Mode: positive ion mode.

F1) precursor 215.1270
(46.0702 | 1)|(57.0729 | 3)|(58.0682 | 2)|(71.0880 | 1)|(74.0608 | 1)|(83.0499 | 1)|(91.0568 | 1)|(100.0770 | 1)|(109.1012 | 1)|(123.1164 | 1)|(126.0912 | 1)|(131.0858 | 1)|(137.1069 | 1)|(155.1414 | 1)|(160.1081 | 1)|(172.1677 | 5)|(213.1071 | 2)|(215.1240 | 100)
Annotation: Low-mass fragments fit 109.1012 C8H13+, 83.0499 C5H7O+. No formula scored well. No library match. Eluted at 12.8 min.

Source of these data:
Organism: Taonia atomaria
Acquired on: LCMS-qTOF
Preparation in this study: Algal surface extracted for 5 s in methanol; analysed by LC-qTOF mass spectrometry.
Material: algal surface extract
Extract: methanol, 5 s surface dip
Data set: Taonia atomaria EMPREINTES project
